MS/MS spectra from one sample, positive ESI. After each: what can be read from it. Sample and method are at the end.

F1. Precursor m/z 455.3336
strong (>30%): 455.333 [C24H48NaO6+ (precursor)]
medium (5-30%): 62.060 81.070 [C6H9+] 95.085 [C7H11+] 115.036 [C3H8NaO3+] 165.090 [C10H13O2+] 313.273 [C19H37O3+] 314.278
weak (<5%): 55.054 [C4H7+] 57.070 [C4H9+] 67.054 [C5H7+] 98.984 109.101 [C8H13+] 155.010
-> Best ion formula, uncertain: C24H48NaO6+. This scan alone may not settle the call. Estimated probability 0.70. Retention 507 s.

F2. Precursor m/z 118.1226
strong (>30%): 100.112 [C6H14N+ (loss of H2O)] 118.123 [C6H16NO+ (precursor)]
medium (5-30%): 58.065 [C3H8N+ (loss of C3H8O)] 59.073 72.081 [C4H10N+ (loss of C2H6O)] 74.096 [C4H12N+ (loss of C2H4O)]
weak (<5%): 55.054 86.097 95.049 105.044
-> Tentatively N,N-Diethylethanolamine, CCN(CC)CCO (C6H15NO, [M+H]+). Estimated probability 0.60. Retention 510 s.
Candidates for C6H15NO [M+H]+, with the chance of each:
N,N-Diethylethanolamine, CCN(CC)CCO: 60%
not listed: 40%

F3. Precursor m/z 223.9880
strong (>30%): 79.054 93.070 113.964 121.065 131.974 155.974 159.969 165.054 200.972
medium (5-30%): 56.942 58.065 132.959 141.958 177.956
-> Likely inorganic or metal-containing ion. Estimated probability 0.80. Retention 513 s.

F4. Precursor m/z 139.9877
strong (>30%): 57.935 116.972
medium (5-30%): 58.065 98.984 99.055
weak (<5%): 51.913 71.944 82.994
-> Likely inorganic or metal-containing ion. This scan alone may not settle the call. Estimated probability 0.78. Retention 513 s.

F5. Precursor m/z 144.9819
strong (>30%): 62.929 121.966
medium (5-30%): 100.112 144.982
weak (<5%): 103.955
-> Likely inorganic or metal-containing ion. Estimated probability 0.80. Retention 514 s.

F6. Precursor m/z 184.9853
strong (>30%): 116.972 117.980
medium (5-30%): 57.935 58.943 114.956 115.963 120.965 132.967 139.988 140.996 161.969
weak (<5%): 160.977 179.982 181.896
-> Likely inorganic or metal-containing ion. Estimated probability 0.80. Retention 514 s.

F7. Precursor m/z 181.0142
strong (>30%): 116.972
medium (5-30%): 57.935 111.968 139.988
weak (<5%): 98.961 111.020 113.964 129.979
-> Likely inorganic or metal-containing ion. Estimated probability 0.80. Retention 515 s.

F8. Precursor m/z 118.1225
strong (>30%): 100.112 [C6H14N+ (loss of H2O)] 118.122 [C6H16NO+ (precursor)]
medium (5-30%): 58.065 [C3H8N+ (loss of C3H8O)] 59.073 72.081 [C4H10N+ (loss of C2H6O)] 74.096 [C4H12N+ (loss of C2H4O)]
weak (<5%): 55.054 [C4H7+ (loss of C2H9NO)] 95.049
-> [M+H]+ of C6H15NO, probably N,N-Diethylethanolamine, CCN(CC)CCO. Estimated probability 0.89. Retention 518 s.
Candidates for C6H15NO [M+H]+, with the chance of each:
N,N-Diethylethanolamine, CCN(CC)CCO: 89%
not listed: 11%

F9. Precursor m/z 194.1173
strong (>30%): 135.044 [C8H7O2+ (loss of C3H9N)] 194.117 [C11H16NO2+ (precursor)]
medium (5-30%): 58.065 [C3H8N+] 107.049 [C7H7O+ (loss of C4H9NO)] 149.059 [C9H9O2+ (loss of C2H7N)]
weak (<5%): 59.049 59.073 91.068 104.070 132.024
-> Tentatively (4-carboxyphenyl)methyl-trimethylazanium, C[N+](C)(C)Cc1ccc(C(=O)O)cc1 (C11H16NO2, [M]+). Estimated probability 0.57. Retention 519 s.
Candidates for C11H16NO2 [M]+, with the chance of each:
(4-carboxyphenyl)methyl-trimethylazanium, C[N+](C)(C)Cc1ccc(C(=O)O)cc1: 57%
(3-carboxyphenyl)methyl-trimethylazanium, C[N+](C)(C)Cc1cccc(C(=O)O)c1: 6%
not listed: 37%

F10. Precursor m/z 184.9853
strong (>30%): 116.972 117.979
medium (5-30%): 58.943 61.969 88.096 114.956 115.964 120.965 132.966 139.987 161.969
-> Likely inorganic or metal-containing ion. Estimated probability 0.80. Retention 520 s.

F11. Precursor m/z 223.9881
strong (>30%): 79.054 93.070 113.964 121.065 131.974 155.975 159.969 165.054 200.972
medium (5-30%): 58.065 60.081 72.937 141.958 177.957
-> Likely inorganic or metal-containing ion. Estimated probability 0.80. Retention 520 s.

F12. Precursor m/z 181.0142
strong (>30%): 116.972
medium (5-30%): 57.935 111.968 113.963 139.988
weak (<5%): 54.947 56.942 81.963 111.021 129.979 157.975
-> Likely inorganic or metal-containing ion. Estimated probability 0.80. Retention 521 s.

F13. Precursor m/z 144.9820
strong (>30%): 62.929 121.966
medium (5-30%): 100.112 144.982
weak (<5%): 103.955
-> Likely inorganic or metal-containing ion. Estimated probability 0.80. Retention 521 s.

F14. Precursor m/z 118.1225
strong (>30%): 100.112 [C6H14N+ (loss of H2O)] 118.122 [C6H16NO+ (precursor)]
medium (5-30%): 58.065 [C3H8N+ (loss of C3H8O)] 59.073 72.081 [C4H10N+ (loss of C2H6O)]
weak (<5%): 55.054 73.064 [C4H9O+ (loss of C2H7N)] 74.096 [C4H12N+ (loss of C2H4O)] 86.096 95.049
-> Tentatively N,N-Diethylethanolamine, CCN(CC)CCO (C6H15NO, [M+H]+). Likely class: Organonitrogen compounds. Estimated probability 0.60. Retention 522 s.
Candidates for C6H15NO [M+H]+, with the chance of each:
N,N-Diethylethanolamine, CCN(CC)CCO: 60%
not listed: 40%

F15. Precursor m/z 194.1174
strong (>30%): 135.044 [C8H7O2+ (loss of C3H9N)] 194.117 [C11H16NO2+ (precursor)]
medium (5-30%): 58.065 [C3H8N+] 107.049 [C7H7O+ (loss of C4H9NO)]
weak (<5%): 149.059 [C9H9O2+ (loss of C2H7N)]
-> Tentatively (4-carboxyphenyl)methyl-trimethylazanium, C[N+](C)(C)Cc1ccc(C(=O)O)cc1 (C11H16NO2, [M]+). Estimated probability 0.58. Retention 523 s.
Candidates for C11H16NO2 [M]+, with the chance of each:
(4-carboxyphenyl)methyl-trimethylazanium, C[N+](C)(C)Cc1ccc(C(=O)O)cc1: 58%
(3-carboxyphenyl)methyl-trimethylazanium, C[N+](C)(C)Cc1cccc(C(=O)O)c1: 6%
not listed: 36%

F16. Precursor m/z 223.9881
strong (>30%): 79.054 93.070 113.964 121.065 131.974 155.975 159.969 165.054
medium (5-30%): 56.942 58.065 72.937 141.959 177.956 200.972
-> Likely inorganic or metal-containing ion. Estimated probability 0.80. Retention 524 s.

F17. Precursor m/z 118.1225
strong (>30%): 100.112 [C6H14N+ (loss of H2O)] 118.122 [C6H16NO+ (precursor)]
medium (5-30%): 58.065 [C3H8N+ (loss of C3H8O)] 59.073 72.081 [C4H10N+ (loss of C2H6O)] 74.096 [C4H12N+ (loss of C2H4O)]
weak (<5%): 55.054 [C4H7+ (loss of C2H9NO)] 73.065 86.096 91.061 105.043
-> [M+H]+ of C6H15NO, probably N,N-Diethylethanolamine, CCN(CC)CCO. Estimated probability 0.88. Retention 526 s.
Candidates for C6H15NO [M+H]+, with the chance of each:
N,N-Diethylethanolamine, CCN(CC)CCO: 88%
not listed: 12%

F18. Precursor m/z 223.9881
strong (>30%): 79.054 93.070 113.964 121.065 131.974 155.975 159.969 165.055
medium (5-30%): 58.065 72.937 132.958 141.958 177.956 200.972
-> Likely inorganic or metal-containing ion. Estimated probability 0.80. Retention 528 s.

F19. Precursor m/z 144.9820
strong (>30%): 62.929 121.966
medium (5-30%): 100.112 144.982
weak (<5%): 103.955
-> Likely inorganic or metal-containing ion. Estimated probability 0.80. Retention 529 s.

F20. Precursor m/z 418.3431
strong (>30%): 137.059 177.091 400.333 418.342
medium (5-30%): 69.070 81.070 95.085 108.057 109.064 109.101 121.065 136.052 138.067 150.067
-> Ranked ion formulas (unconfirmed): C25H44N3O2+ (88% of fragment height). Top candidate: [M+H]+ of C25H43N3O2. Assuming C25H44N3O2+: peaks explained: 400.333 C25H42N3O+, 177.091 C11H13O2+, 137.059 C8H9O2+, 121.065 C8H9O+, 109.101 C8H13+, 109.064 C7H9O+, 95.085 C7H11+, 81.070 C6H9+, 69.070 C5H9+. Precursor loses H2O to 400.333. Retention 529 s.

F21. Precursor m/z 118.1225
strong (>30%): 100.112 [C6H14N+ (loss of H2O)] 118.122 [C6H16NO+ (precursor)]
medium (5-30%): 58.065 [C3H8N+ (loss of C3H8O)] 59.073 72.081 [C4H10N+ (loss of C2H6O)] 74.096 [C4H12N+ (loss of C2H4O)]
weak (<5%): 55.054 73.065 91.061
-> [M+H]+ of C6H15NO, probably N,N-Diethylethanolamine, CCN(CC)CCO. Estimated probability 0.89. Retention 530 s.
Candidates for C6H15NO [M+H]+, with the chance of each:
N,N-Diethylethanolamine, CCN(CC)CCO: 89%
not listed: 11%

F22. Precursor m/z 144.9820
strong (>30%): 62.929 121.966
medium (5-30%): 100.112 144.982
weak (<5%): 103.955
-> Likely inorganic or metal-containing ion. Estimated probability 0.80. Retention 532 s.

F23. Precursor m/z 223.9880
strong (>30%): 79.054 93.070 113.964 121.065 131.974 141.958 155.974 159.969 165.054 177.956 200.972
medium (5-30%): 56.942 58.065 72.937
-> Likely inorganic or metal-containing ion. Estimated probability 0.80. Retention 533 s.

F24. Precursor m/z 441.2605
strong (>30%): 98.984 [H4O4P+] 155.010 [C3H8O5P+]
medium (5-30%): 57.070 [C4H9+] 67.054 [C5H7+] 69.070 [C5H9+] 81.070 [C6H9+] 83.085 [C6H11+] 91.054 [C7H7+] 93.070 [C7H9+] 95.085 [C7H11+] 97.101 [C7H13+] 105.070 [C8H9+] 173.021 [C3H10O6P+] 229.047 [C6H14O7P+]
-> Tentatively the lipid LPG O-14:1 (C20H41O8P, [M+H]+). Estimated probability 0.61. Retention 534 s.

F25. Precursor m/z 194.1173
strong (>30%): 135.044 [C8H7O2+ (loss of C3H9N)] 194.117 [C11H16NO2+ (precursor)]
medium (5-30%): 58.065 [C3H8N+] 107.049 [C7H7O+ (loss of C4H9NO)]
weak (<5%): 104.070 [C4H10NO2+ (loss of C7H6)] 116.964 133.050 149.060 [C9H9O2+ (loss of C2H7N)] 164.842
-> Tentatively (4-carboxyphenyl)methyl-trimethylazanium, C[N+](C)(C)Cc1ccc(C(=O)O)cc1 (C11H16NO2, [M]+). Estimated probability 0.57. Retention 535 s.
Candidates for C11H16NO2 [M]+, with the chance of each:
(4-carboxyphenyl)methyl-trimethylazanium, C[N+](C)(C)Cc1ccc(C(=O)O)cc1: 57%
(3-carboxyphenyl)methyl-trimethylazanium, C[N+](C)(C)Cc1cccc(C(=O)O)c1: 6%
not listed: 37%

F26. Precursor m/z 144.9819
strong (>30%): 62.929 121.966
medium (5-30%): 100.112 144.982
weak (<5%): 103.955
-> Likely inorganic or metal-containing ion. Estimated probability 0.80. Retention 536 s.

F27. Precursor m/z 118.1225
strong (>30%): 100.112 [C6H14N+ (loss of H2O)] 118.122 [C6H16NO+ (precursor)]
medium (5-30%): 58.065 [C3H8N+ (loss of C3H8O)] 59.073 72.081 [C4H10N+ (loss of C2H6O)] 74.096 [C4H12N+ (loss of C2H4O)]
weak (<5%): 55.054 [C4H7+ (loss of C2H9NO)] 73.065
-> [M+H]+ of C6H15NO, probably N,N-Diethylethanolamine, CCN(CC)CCO. Estimated probability 0.89. Retention 537 s.
Candidates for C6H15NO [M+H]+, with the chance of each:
N,N-Diethylethanolamine, CCN(CC)CCO: 89%
not listed: 11%

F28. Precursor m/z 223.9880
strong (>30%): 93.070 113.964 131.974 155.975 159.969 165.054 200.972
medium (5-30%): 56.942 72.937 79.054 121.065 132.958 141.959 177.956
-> Likely inorganic or metal-containing ion. Estimated probability 0.80. Retention 537 s.

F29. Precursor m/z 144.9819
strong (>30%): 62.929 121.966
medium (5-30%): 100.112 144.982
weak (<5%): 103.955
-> Likely inorganic or metal-containing ion. Estimated probability 0.80. Retention 539 s.

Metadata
Source: Mus musculus
MS platform: Q Exactive
Material: feces
Extract: 70% methanol
Dataset: BAAT knockout mouse metabolome
Keywords: Mouse, bile acid, BAAT
MassIVE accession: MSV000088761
